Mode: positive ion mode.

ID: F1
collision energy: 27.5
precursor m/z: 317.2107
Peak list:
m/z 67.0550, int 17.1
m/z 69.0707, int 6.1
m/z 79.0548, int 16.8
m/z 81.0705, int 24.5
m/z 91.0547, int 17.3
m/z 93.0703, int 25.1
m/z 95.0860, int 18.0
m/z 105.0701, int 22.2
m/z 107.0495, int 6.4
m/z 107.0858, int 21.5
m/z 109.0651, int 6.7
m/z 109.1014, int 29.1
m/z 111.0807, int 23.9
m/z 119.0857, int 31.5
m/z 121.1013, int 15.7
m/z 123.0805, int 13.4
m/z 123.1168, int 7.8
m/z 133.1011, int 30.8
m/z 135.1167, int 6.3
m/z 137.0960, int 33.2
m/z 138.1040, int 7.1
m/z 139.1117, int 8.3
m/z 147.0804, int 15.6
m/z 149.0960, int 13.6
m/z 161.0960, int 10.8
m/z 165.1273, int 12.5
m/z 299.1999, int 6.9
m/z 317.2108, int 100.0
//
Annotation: Likely formula C20H28O3 ([M+H]+, ion C20H29O3+).
Annotated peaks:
  67.0550 C5H7+
  69.0707 C5H9+
  79.0548 C6H7+
  81.0705 C6H9+
  91.0547 C7H7+
  93.0703 C7H9+
  95.0860 C7H11+
  105.0701 C8H9+
  107.0495 C7H7O+
  107.0858 C8H11+
  109.0651 C7H9O+
  109.1014 C8H13+
  111.0807 C7H11O+
  119.0857 C9H11+
  121.1013 C9H13+
  123.0805 C8H11O+
  123.1168 C9H15+
  133.1011 C10H13+
  135.1167 C10H15+
  137.0960 C9H13O+
  139.1117 C9H15O+
  147.0804 C10H11O+
  149.0960 C10H13O+
  161.0960 C11H13O+
  165.1273 C11H17O+
  299.1999 C20H27O2+ (H2O lost)
  317.2108 C20H29O3+ (precursor)

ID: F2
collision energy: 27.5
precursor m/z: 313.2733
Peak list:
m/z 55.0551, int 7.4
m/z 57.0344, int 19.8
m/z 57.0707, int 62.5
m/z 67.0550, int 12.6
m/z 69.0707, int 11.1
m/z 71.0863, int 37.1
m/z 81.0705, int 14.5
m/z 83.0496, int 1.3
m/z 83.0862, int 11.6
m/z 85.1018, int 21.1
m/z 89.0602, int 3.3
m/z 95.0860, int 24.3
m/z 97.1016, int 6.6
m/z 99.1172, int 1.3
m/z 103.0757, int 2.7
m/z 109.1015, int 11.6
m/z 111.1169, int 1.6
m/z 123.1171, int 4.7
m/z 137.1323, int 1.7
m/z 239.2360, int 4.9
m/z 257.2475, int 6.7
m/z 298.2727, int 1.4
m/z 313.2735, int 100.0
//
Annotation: Probably MG 16:0, C19H38O4, as [M+H-H2O]+.
Annotated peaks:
  55.0551 C4H7+
  57.0344 C3H5O+
  57.0707 C4H9+
  67.0550 C5H7+
  69.0707 C5H9+
  71.0863 C5H11+
  81.0705 C6H9+
  83.0862 C6H11+
  85.1018 C6H13+
  95.0860 C7H11+
  97.1016 C7H13+
  103.0757 C5H11O2+
  109.1015 C8H13+
  123.1171 C9H15+
  257.2475 C16H33O2+ (C3H4O lost)
  313.2735 C19H37O3+ (precursor)

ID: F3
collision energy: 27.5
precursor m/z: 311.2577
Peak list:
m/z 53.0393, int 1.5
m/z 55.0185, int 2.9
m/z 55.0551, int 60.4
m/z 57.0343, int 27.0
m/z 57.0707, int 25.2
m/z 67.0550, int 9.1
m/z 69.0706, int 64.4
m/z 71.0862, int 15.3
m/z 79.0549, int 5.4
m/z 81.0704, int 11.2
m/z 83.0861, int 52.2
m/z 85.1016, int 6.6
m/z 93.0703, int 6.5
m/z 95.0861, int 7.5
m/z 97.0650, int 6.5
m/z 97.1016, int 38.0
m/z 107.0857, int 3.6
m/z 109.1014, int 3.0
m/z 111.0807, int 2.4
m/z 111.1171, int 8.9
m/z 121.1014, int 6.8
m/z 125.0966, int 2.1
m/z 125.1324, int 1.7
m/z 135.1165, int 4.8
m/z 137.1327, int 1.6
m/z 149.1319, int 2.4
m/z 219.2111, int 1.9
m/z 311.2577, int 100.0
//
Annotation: Tentatively the lipid MG 16:1 (C19H36O4, [M+H-H2O]+).
Annotated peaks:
  55.0185 C3H3O+
  55.0551 C4H7+
  57.0343 C3H5O+
  57.0707 C4H9+
  67.0550 C5H7+
  69.0706 C5H9+
  71.0862 C5H11+
  79.0549 C6H7+
  81.0704 C6H9+
  83.0861 C6H11+
  85.1016 C6H13+
  93.0703 C7H9+
  95.0861 C7H11+
  97.0650 C6H9O+
  97.1016 C7H13+
  107.0857 C8H11+
  109.1014 C8H13+
  111.1171 C8H15+
  121.1014 C9H13+
  135.1165 C10H15+
  311.2577 C19H35O3+ (precursor)

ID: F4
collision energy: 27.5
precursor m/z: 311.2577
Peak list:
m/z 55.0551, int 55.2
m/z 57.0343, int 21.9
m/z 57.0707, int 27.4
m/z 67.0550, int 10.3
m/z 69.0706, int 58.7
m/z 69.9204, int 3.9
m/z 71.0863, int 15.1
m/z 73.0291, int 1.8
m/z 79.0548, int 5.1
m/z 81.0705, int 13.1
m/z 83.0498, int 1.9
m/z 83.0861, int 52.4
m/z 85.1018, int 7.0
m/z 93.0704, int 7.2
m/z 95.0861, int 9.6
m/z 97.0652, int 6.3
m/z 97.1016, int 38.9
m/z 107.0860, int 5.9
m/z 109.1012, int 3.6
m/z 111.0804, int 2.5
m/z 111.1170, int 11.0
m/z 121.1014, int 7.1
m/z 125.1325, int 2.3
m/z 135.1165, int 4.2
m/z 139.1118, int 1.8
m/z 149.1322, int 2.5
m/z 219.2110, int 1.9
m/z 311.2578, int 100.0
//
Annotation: Tentatively the lipid MG 16:1 (C19H36O4, [M+H-H2O]+).
Annotated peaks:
  55.0551 C4H7+
  57.0343 C3H5O+
  57.0707 C4H9+
  67.0550 C5H7+
  69.0706 C5H9+
  71.0863 C5H11+
  79.0548 C6H7+
  81.0705 C6H9+
  83.0861 C6H11+
  85.1018 C6H13+
  93.0704 C7H9+
  95.0861 C7H11+
  97.0652 C6H9O+
  97.1016 C7H13+
  107.0860 C8H11+
  109.1012 C8H13+
  111.0804 C7H11O+
  111.1170 C8H15+
  121.1014 C9H13+
  135.1165 C10H15+
  149.1322 C11H17+
  311.2578 C19H35O3+ (precursor)

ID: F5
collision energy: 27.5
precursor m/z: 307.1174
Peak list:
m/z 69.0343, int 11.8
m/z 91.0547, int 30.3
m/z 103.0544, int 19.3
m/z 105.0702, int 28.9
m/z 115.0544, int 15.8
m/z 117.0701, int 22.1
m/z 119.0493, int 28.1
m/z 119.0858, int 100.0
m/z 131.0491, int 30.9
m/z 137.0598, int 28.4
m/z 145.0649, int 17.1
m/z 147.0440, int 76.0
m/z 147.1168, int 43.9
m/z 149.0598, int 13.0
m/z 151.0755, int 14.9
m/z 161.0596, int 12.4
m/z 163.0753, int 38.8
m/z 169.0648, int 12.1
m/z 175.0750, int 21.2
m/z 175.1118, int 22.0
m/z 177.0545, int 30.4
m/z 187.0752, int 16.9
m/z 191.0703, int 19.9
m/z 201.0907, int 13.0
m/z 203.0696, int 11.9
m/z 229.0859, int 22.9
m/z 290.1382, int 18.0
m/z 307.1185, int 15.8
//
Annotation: Formula candidates: C16H19O6+ (96% of fragment height). Under C16H19O6+: peaks explained: 229.0859 C14H13O3+, 203.0696 C12H11O3+, 201.0907 C13H13O2+, 191.0703 C11H11O3+, 187.0752 C12H11O2+, 177.0545 C10H9O3+, 175.1118 C12H15O+, 175.0750 C11H11O2+, 169.0648 C12H9O+, 163.0753 C10H11O2+, 161.0596 C10H9O2+, 151.0755 C9H11O2+, 149.0598 C9H9O2+, 147.1168 C11H15+, 147.0440 C9H7O2+, 145.0649 C10H9O+, 137.0598 C8H9O2+, 131.0491 C9H7O+, 119.0858 C9H11+, 119.0493 C8H7O+, 117.0701 C9H9+, 115.0544 C9H7+, 105.0702 C8H9+, 103.0544 C8H7+, 91.0547 C7H7+, 69.0343 C4H5O+. Neutral losses: C5H8O4 to 175.0750, C6H10O4 to 161.0596, C6H10O5 to 145.0649.

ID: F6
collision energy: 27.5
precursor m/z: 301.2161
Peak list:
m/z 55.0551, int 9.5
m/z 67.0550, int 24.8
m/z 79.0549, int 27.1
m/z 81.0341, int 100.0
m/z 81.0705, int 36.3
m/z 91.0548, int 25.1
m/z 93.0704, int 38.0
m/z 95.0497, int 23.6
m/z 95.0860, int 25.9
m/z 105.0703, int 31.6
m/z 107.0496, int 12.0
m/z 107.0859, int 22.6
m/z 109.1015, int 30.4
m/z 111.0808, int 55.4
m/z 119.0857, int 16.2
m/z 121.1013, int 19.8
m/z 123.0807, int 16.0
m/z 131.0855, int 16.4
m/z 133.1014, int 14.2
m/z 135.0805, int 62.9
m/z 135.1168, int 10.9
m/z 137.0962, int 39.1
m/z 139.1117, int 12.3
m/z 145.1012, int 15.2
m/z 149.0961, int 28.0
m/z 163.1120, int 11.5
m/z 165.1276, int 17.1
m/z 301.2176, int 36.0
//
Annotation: Likely formula C20H28O2 ([M+H]+, ion C20H29O2+).
Annotated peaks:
  55.0551 C4H7+
  67.0550 C5H7+
  79.0549 C6H7+
  81.0341 C5H5O+
  81.0705 C6H9+
  91.0548 C7H7+
  93.0704 C7H9+
  95.0497 C6H7O+
  95.0860 C7H11+
  105.0703 C8H9+
  107.0496 C7H7O+
  107.0859 C8H11+
  109.1015 C8H13+
  111.0808 C7H11O+
  119.0857 C9H11+
  121.1013 C9H13+
  123.0807 C8H11O+
  131.0855 C10H11+
  133.1014 C10H13+
  135.0805 C9H11O+
  135.1168 C10H15+
  137.0962 C9H13O+
  139.1117 C9H15O+
  145.1012 C11H13+
  149.0961 C10H13O+
  163.1120 C11H15O+
  165.1276 C11H17O+
  301.2176 C20H29O2+ (precursor)

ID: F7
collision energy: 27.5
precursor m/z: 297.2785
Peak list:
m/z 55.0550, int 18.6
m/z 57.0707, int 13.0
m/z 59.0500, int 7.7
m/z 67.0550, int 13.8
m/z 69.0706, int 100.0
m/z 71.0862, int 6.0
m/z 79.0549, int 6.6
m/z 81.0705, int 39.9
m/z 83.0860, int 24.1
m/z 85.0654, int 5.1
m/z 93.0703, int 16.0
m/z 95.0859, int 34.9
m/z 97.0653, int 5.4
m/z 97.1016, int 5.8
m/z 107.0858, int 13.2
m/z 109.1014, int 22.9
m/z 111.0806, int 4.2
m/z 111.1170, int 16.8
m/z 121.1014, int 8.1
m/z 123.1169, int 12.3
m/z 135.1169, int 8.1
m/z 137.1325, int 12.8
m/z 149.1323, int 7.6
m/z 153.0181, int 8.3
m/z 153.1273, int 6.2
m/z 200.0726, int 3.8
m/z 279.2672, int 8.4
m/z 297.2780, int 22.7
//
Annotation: Tentatively the lipid FA 18:1 methyl ester (C19H36O2, [M+H]+).
Annotated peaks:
  55.0550 C4H7+
  57.0707 C4H9+
  59.0500 C3H7O+
  67.0550 C5H7+
  69.0706 C5H9+
  71.0862 C5H11+
  79.0549 C6H7+
  81.0705 C6H9+
  83.0860 C6H11+
  85.0654 C5H9O+
  93.0703 C7H9+
  95.0859 C7H11+
  97.0653 C6H9O+
  97.1016 C7H13+
  107.0858 C8H11+
  109.1014 C8H13+
  111.0806 C7H11O+
  111.1170 C8H15+
  121.1014 C9H13+
  123.1169 C9H15+
  135.1169 C10H15+
  137.1325 C10H17+
  149.1323 C11H17+
  153.1273 C10H17O+
  297.2780 C19H37O2+ (precursor)

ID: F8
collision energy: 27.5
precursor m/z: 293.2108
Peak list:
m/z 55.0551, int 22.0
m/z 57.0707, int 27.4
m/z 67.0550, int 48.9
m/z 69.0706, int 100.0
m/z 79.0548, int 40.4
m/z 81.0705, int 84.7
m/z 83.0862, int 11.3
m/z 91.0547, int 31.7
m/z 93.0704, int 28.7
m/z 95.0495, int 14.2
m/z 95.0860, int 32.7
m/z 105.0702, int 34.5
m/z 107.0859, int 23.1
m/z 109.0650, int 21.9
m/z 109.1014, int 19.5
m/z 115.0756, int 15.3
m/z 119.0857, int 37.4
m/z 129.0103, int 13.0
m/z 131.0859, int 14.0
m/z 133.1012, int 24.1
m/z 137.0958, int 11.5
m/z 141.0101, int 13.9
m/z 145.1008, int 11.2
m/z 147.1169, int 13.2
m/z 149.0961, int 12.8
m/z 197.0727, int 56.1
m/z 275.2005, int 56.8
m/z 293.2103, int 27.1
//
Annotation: Likely formula C18H28O3 ([M+H]+, ion C18H29O3+). Likely class: Fatty Acyls.
Annotated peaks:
  55.0551 C4H7+
  57.0707 C4H9+
  67.0550 C5H7+
  69.0706 C5H9+
  79.0548 C6H7+
  81.0705 C6H9+
  83.0862 C6H11+
  91.0547 C7H7+
  93.0704 C7H9+
  95.0495 C6H7O+
  95.0860 C7H11+
  105.0702 C8H9+
  107.0859 C8H11+
  109.0650 C7H9O+
  109.1014 C8H13+
  115.0756 C6H11O2+
  119.0857 C9H11+
  131.0859 C10H11+
  133.1012 C10H13+
  137.0958 C9H13O+
  145.1008 C11H13+
  147.1169 C11H15+
  149.0961 C10H13O+
  275.2005 C18H27O2+ (H2O lost)
  293.2103 C18H29O3+ (precursor)

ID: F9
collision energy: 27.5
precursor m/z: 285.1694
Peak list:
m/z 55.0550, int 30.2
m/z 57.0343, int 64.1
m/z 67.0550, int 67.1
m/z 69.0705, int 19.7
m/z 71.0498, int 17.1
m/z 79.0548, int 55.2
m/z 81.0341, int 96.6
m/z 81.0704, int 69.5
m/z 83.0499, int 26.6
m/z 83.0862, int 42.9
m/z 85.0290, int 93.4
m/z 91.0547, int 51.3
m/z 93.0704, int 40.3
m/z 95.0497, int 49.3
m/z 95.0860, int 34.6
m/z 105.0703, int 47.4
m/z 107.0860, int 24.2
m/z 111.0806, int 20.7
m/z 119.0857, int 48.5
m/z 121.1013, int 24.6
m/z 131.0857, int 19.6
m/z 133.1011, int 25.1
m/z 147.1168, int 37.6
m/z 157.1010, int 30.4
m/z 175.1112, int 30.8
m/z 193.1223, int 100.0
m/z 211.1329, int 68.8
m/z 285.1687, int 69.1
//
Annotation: Likely formula C15H24O5 ([M+H]+, ion C15H25O5+).
Candidates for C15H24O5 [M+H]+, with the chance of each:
  O=C(CCCCCCCc1ccco1)OCC(O)CO (in silico) 0.11
  CCC=CCC1C(=O)CCC1CC(=O)OCC(O)CO 0.10
  not listed 0.79
Annotated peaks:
  55.0550 C4H7+
  57.0343 C3H5O+
  67.0550 C5H7+
  69.0705 C5H9+
  71.0498 C4H7O+
  79.0548 C6H7+
  81.0341 C5H5O+
  81.0704 C6H9+
  83.0499 C5H7O+
  83.0862 C6H11+
  85.0290 C4H5O2+
  91.0547 C7H7+
  93.0704 C7H9+
  95.0497 C6H7O+
  95.0860 C7H11+
  105.0703 C8H9+
  107.0860 C8H11+
  111.0806 C7H11O+
  119.0857 C9H11+
  121.1013 C9H13+
  131.0857 C10H11+
  133.1011 C10H13+
  147.1168 C11H15+
  157.1010 C12H13+
  175.1112 C12H15O+
  193.1223 C12H17O2+ (C3H8O3 lost)
  211.1329 C12H19O3+ (C3H6O2 lost)
  285.1687 C15H25O5+ (precursor)

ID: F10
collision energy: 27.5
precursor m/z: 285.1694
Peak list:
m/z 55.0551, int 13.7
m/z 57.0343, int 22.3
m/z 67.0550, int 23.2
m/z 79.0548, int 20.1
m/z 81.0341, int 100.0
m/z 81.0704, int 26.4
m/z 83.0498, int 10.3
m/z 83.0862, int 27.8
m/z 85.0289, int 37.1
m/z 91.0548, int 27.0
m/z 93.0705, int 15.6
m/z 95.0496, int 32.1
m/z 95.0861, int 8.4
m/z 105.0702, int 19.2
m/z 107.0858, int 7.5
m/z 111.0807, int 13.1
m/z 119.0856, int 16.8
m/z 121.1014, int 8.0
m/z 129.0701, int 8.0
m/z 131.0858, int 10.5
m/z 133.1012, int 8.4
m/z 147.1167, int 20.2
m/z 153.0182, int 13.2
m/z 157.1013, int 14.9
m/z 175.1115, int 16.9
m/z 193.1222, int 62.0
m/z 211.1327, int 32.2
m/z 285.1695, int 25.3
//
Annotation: Likely formula C15H24O5 ([M+H]+, ion C15H25O5+). Likely class: Fatty Acyls.
Candidates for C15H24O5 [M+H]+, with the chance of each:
  O=C(CCCCCCCc1ccco1)OCC(O)CO (in silico) 0.11
  CCC=CCC1C(=O)CCC1CC(=O)OCC(O)CO 0.10
  not listed 0.79
Annotated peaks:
  55.0551 C4H7+
  57.0343 C3H5O+
  67.0550 C5H7+
  79.0548 C6H7+
  81.0341 C5H5O+
  81.0704 C6H9+
  83.0498 C5H7O+
  83.0862 C6H11+
  85.0289 C4H5O2+
  91.0548 C7H7+
  93.0705 C7H9+
  95.0496 C6H7O+
  95.0861 C7H11+
  105.0702 C8H9+
  107.0858 C8H11+
  111.0807 C7H11O+
  119.0856 C9H11+
  121.1014 C9H13+
  129.0701 C10H9+
  131.0858 C10H11+
  133.1012 C10H13+
  147.1167 C11H15+
  153.0182 C7H5O4+
  157.1013 C12H13+
  175.1115 C12H15O+
  193.1222 C12H17O2+ (C3H8O3 lost)
  211.1327 C12H19O3+ (C3H6O2 lost)
  285.1695 C15H25O5+ (precursor)

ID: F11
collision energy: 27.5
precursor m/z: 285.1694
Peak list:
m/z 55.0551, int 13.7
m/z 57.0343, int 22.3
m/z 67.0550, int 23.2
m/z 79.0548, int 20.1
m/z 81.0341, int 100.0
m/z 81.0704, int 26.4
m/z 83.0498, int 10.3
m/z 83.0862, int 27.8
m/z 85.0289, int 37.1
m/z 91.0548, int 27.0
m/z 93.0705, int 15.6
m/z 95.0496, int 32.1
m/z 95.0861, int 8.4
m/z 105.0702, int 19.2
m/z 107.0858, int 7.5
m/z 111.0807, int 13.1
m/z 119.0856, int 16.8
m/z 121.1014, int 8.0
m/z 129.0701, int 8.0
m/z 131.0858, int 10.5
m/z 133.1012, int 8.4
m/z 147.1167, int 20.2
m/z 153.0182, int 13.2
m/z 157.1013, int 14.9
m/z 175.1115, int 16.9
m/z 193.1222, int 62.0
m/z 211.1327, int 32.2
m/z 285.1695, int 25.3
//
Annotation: Likely formula C15H24O5 ([M+H]+, ion C15H25O5+). Likely class: Fatty Acyls.
Candidates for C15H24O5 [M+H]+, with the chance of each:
  O=C(CCCCCCCc1ccco1)OCC(O)CO (in silico) 0.11
  CCC=CCC1C(=O)CCC1CC(=O)OCC(O)CO 0.10
  not listed 0.79
Annotated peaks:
  55.0551 C4H7+
  57.0343 C3H5O+
  67.0550 C5H7+
  79.0548 C6H7+
  81.0341 C5H5O+
  81.0704 C6H9+
  83.0498 C5H7O+
  83.0862 C6H11+
  85.0289 C4H5O2+
  91.0548 C7H7+
  93.0705 C7H9+
  95.0496 C6H7O+
  95.0861 C7H11+
  105.0702 C8H9+
  107.0858 C8H11+
  111.0807 C7H11O+
  119.0856 C9H11+
  121.1014 C9H13+
  129.0701 C10H9+
  131.0858 C10H11+
  133.1012 C10H13+
  147.1167 C11H15+
  153.0182 C7H5O4+
  157.1013 C12H13+
  175.1115 C12H15O+
  193.1222 C12H17O2+ (C3H8O3 lost)
  211.1327 C12H19O3+ (C3H6O2 lost)
  285.1695 C15H25O5+ (precursor)

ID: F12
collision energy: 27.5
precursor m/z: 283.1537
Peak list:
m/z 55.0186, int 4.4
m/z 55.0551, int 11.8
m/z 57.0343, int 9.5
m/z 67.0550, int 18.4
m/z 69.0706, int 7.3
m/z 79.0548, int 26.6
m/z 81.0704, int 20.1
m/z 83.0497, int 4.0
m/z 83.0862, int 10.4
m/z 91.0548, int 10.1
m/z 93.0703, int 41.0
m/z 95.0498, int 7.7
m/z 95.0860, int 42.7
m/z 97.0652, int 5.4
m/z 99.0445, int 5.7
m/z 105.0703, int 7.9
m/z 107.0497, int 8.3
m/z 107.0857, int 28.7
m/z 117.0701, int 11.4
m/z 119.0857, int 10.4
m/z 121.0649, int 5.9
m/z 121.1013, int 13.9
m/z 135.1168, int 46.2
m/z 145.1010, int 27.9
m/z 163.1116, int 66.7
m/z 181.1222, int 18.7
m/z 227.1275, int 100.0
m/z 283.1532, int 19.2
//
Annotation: Likely formula C15H22O5 ([M+H]+, ion C15H23O5+).
Annotated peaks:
  55.0186 C3H3O+
  55.0551 C4H7+
  57.0343 C3H5O+
  67.0550 C5H7+
  69.0706 C5H9+
  79.0548 C6H7+
  81.0704 C6H9+
  83.0497 C5H7O+
  83.0862 C6H11+
  91.0548 C7H7+
  93.0703 C7H9+
  95.0498 C6H7O+
  95.0860 C7H11+
  97.0652 C6H9O+
  99.0445 C5H7O2+
  105.0703 C8H9+
  107.0497 C7H7O+
  107.0857 C8H11+
  117.0701 C9H9+
  119.0857 C9H11+
  121.0649 C8H9O+
  121.1013 C9H13+
  135.1168 C10H15+
  145.1010 C11H13+
  163.1116 C11H15O+
  181.1222 C11H17O2+
  227.1275 C12H19O4+ (C3H4O lost)
  283.1532 C15H23O5+ (precursor)

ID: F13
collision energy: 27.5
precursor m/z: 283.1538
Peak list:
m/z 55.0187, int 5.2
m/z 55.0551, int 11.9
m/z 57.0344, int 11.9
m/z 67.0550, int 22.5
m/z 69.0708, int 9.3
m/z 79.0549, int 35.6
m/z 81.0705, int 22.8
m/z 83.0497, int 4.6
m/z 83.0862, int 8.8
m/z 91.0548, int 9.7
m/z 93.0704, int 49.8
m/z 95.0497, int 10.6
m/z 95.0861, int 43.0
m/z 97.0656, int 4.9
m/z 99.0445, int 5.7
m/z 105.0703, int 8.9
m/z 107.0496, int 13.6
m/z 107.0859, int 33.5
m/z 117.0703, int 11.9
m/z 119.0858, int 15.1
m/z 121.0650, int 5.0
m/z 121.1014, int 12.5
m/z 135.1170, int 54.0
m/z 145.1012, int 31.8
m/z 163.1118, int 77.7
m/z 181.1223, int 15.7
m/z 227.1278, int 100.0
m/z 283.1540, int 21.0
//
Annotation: Likely formula C15H22O5 ([M+H]+, ion C15H23O5+).
Annotated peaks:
  55.0187 C3H3O+
  55.0551 C4H7+
  57.0344 C3H5O+
  67.0550 C5H7+
  69.0708 C5H9+
  79.0549 C6H7+
  81.0705 C6H9+
  83.0497 C5H7O+
  83.0862 C6H11+
  91.0548 C7H7+
  93.0704 C7H9+
  95.0497 C6H7O+
  95.0861 C7H11+
  97.0656 C6H9O+
  99.0445 C5H7O2+
  105.0703 C8H9+
  107.0496 C7H7O+
  107.0859 C8H11+
  117.0703 C9H9+
  119.0858 C9H11+
  121.0650 C8H9O+
  121.1014 C9H13+
  135.1170 C10H15+
  145.1012 C11H13+
  163.1118 C11H15O+
  181.1223 C11H17O2+
  227.1278 C12H19O4+ (C3H4O lost)
  283.1540 C15H23O5+ (precursor)

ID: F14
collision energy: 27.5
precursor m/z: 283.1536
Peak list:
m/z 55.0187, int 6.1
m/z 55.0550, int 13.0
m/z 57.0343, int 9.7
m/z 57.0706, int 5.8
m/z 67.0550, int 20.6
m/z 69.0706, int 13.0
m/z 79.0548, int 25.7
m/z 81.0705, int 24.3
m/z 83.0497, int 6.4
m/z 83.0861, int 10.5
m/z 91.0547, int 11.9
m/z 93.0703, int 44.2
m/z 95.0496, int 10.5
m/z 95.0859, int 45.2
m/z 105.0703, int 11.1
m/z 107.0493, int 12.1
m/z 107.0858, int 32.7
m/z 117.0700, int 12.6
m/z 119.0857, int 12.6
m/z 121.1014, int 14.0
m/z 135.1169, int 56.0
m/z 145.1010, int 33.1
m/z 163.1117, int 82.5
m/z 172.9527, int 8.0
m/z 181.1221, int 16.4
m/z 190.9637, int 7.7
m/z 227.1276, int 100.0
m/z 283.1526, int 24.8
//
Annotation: Likely formula C15H22O5 ([M+H]+, ion C15H23O5+).
Annotated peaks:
  55.0187 C3H3O+
  55.0550 C4H7+
  57.0343 C3H5O+
  57.0706 C4H9+
  67.0550 C5H7+
  69.0706 C5H9+
  79.0548 C6H7+
  81.0705 C6H9+
  83.0497 C5H7O+
  83.0861 C6H11+
  91.0547 C7H7+
  93.0703 C7H9+
  95.0496 C6H7O+
  95.0859 C7H11+
  105.0703 C8H9+
  107.0493 C7H7O+
  107.0858 C8H11+
  117.0700 C9H9+
  119.0857 C9H11+
  121.1014 C9H13+
  135.1169 C10H15+
  145.1010 C11H13+
  163.1117 C11H15O+
  181.1221 C11H17O2+
  227.1276 C12H19O4+ (C3H4O lost)
  283.1526 C15H23O5+ (precursor)

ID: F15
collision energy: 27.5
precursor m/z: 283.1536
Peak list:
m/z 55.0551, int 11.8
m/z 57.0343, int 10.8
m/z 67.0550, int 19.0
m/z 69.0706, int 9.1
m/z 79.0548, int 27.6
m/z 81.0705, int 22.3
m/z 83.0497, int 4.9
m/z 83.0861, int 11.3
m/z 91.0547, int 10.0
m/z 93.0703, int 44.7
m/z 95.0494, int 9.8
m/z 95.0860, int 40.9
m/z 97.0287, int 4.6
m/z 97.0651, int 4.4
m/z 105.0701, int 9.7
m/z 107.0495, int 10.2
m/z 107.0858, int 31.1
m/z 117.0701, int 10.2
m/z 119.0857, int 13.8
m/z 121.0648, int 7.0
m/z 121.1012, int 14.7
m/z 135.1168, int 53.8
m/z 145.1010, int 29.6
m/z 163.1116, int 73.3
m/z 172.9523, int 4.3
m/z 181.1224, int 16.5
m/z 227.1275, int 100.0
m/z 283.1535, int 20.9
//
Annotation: Likely formula C15H22O5 ([M+H]+, ion C15H23O5+).
Annotated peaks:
  55.0551 C4H7+
  57.0343 C3H5O+
  67.0550 C5H7+
  69.0706 C5H9+
  79.0548 C6H7+
  81.0705 C6H9+
  83.0497 C5H7O+
  83.0861 C6H11+
  91.0547 C7H7+
  93.0703 C7H9+
  95.0494 C6H7O+
  95.0860 C7H11+
  97.0287 C5H5O2+
  97.0651 C6H9O+
  105.0701 C8H9+
  107.0495 C7H7O+
  107.0858 C8H11+
  117.0701 C9H9+
  119.0857 C9H11+
  121.0648 C8H9O+
  121.1012 C9H13+
  135.1168 C10H15+
  145.1010 C11H13+
  163.1116 C11H15O+
  181.1224 C11H17O2+
  227.1275 C12H19O4+ (C3H4O lost)
  283.1535 C15H23O5+ (precursor)

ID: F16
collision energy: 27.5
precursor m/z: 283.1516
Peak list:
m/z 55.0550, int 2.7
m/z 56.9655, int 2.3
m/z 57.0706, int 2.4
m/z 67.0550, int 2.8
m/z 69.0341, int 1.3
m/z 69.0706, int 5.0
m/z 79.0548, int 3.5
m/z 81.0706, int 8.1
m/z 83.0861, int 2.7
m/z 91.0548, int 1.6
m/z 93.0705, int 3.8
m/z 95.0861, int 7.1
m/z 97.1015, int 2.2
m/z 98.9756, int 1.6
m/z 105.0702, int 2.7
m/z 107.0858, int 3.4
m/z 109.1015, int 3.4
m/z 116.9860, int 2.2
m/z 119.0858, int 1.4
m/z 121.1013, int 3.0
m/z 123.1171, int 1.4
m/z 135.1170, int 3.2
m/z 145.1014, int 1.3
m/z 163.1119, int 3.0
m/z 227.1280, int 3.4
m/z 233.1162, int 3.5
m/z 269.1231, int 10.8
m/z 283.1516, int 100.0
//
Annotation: Fragments with one fitting formula: 145.1014 C11H13+, 123.1171 C9H15+, 121.1013 C9H13+, 119.0858 C9H11+, 109.1015 C8H13+, 107.0858 C8H11+, 105.0702 C8H9+, 97.1015 C7H13+, 95.0861 C7H11+, 91.0548 C7H7+, 79.0548 C6H7+.

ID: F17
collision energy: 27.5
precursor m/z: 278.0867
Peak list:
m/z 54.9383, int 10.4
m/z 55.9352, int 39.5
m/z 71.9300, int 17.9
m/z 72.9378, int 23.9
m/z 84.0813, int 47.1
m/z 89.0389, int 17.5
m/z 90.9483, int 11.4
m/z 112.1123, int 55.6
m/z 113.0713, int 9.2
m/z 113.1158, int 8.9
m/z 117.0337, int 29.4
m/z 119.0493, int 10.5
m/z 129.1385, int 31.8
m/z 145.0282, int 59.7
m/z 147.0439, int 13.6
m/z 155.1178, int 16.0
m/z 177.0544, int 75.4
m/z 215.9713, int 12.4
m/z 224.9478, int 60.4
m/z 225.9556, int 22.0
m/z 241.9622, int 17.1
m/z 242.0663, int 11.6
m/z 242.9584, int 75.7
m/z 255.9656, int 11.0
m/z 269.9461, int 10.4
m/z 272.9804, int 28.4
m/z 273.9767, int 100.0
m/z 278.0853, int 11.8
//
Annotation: Neutral losses: 2 H2O to 242.0663. Fragments with one fitting formula: 113.0713 C5H9N2O+, 89.0389 C7H5+, 84.0813 C5H10N+. Often a marker: 84.0813 (lysine or pipecolate immonium); isomers are possible.

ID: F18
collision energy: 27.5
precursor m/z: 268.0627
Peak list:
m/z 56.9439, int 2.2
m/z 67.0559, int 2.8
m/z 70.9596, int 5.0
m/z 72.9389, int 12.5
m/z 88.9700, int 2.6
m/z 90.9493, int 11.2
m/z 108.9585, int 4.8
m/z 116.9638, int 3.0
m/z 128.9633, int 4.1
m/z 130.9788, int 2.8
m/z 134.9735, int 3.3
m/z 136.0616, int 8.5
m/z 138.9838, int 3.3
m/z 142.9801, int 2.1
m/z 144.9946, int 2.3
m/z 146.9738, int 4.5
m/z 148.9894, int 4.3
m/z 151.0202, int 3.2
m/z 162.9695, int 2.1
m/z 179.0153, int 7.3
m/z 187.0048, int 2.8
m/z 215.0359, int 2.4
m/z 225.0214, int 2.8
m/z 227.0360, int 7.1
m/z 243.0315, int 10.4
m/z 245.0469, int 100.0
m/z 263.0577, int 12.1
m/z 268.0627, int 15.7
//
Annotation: Probably not a sample metabolite as such: iron adduct ion, FeC11H18NO3+.

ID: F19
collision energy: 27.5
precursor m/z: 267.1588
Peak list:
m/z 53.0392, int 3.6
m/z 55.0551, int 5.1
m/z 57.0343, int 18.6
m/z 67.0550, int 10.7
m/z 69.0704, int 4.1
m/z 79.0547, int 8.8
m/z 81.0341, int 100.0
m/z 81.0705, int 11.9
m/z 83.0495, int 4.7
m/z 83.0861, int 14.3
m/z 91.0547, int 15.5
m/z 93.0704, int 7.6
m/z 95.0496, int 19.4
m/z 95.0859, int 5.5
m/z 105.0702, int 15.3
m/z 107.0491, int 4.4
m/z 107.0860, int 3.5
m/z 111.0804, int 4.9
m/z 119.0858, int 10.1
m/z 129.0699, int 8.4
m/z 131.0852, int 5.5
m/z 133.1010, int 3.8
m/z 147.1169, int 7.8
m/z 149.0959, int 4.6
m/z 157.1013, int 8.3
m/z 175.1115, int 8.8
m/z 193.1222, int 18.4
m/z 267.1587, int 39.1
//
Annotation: Likely formula C15H22O4 ([M+H]+, ion C15H23O4+).
Candidates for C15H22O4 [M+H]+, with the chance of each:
  O=C(CCCCCCCc1ccco1)OCC1CO1 (in silico) 0.14
  not listed 0.86
Annotated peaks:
  55.0551 C4H7+
  57.0343 C3H5O+
  67.0550 C5H7+
  69.0704 C5H9+
  79.0547 C6H7+
  81.0341 C5H5O+
  81.0705 C6H9+
  83.0495 C5H7O+
  83.0861 C6H11+
  91.0547 C7H7+
  93.0704 C7H9+
  95.0496 C6H7O+
  95.0859 C7H11+
  105.0702 C8H9+
  107.0491 C7H7O+
  111.0804 C7H11O+
  119.0858 C9H11+
  129.0699 C10H9+
  131.0852 C10H11+
  147.1169 C11H15+
  149.0959 C10H13O+
  157.1013 C12H13+
  175.1115 C12H15O+ (C3H8O3 lost)
  193.1222 C12H17O2+ (C3H6O2 lost)
  267.1587 C15H23O4+ (precursor)
